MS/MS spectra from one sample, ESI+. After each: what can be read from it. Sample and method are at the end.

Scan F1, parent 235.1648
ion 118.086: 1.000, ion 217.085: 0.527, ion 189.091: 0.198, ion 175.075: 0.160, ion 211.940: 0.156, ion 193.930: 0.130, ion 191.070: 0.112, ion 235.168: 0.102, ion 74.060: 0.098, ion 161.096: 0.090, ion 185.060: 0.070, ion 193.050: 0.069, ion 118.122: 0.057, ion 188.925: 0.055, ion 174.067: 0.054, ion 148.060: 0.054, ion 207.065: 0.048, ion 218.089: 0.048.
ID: Tentative composition C10H23N2O4+. The call may need more than this one scan. Retention time: 0.3 min.

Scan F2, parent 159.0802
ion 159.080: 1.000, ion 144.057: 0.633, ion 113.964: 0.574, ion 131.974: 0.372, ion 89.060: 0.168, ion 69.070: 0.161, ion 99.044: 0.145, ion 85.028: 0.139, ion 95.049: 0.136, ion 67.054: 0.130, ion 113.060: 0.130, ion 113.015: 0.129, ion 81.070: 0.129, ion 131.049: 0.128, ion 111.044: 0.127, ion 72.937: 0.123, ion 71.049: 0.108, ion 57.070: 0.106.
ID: Likely formula C11H10O ([M+H]+, ion C11H11O+). Retention time: 0.2 min.

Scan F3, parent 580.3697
ion 194.118: 1.000 (C11H16NO2+), ion 439.288: 0.430, ion 114.055: 0.320 (C5H8NO2+), ion 157.097: 0.312 (C7H13N2O2+), ion 58.065: 0.291 (C3H8N+), ion 467.280: 0.146, ion 580.369: 0.123 (precursor), ion 143.082: 0.110 (C6H11N2O2+), ion 453.307: 0.104 (C23H41N4O5+), ion 552.370: 0.093, ion 70.065: 0.081 (C4H8N+), ion 86.096: 0.079 (C5H12N+), ion 69.070: 0.068 (C5H9+), ion 326.206: 0.067 (C16H28N3O4+), ion 354.244: 0.064, ion 318.765: 0.062, ion 467.528: 0.061, ion 166.122: 0.060 (C10H16NO+).
ID: [M+H]+ of C29H49N5O7; probably destruxin B2, CC(C)CC1OC(=O)CCNC(=O)C(C)N(C)C(=O)C(C(C)C)N(C)C(=O)C(C(C)C)NC(=O)C2CCCN2C1=O or a near isomer. Confidence 0.90. Retention time: 0.2 min.
Ranked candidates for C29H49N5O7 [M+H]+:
  destruxin B2, CC(C)CC1OC(=O)CCNC(=O)C(C)N(C)C(=O)C(C(C)C)N(C)C(=O)C(C(C)C)NC(=O)C2CCCN2C1=O: 0.17
  CCC(C)C1OC(=O)CCNC(=O)C(C)N(C)C(=O)C(C(C)C)N(C)C(=O)C(C(C)C)NC(=O)C2CCCN2C1=O (in silico): 0.05
  3-Valinedestruxin B, CCC(C)C1NC(=O)C2CCCN2C(=O)C(CC(C)C)OC(=O)CCNC(=O)C(C)N(C)C(=O)C(C(C)C)NC1=O: 0.04
  none of these: 0.74

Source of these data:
Organism: Alternaria
Mass spectrometer: Q Exactive
Study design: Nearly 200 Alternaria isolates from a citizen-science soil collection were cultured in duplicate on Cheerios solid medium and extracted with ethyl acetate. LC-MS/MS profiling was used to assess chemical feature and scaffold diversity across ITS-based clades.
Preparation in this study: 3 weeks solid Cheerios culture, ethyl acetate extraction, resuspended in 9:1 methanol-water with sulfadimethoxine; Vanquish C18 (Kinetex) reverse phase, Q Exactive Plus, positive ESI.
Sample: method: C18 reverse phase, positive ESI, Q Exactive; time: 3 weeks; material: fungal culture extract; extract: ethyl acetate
Data set: Chemical and Genetic Fungal Diversity
Keywords: LCMS, ALTERNARIA
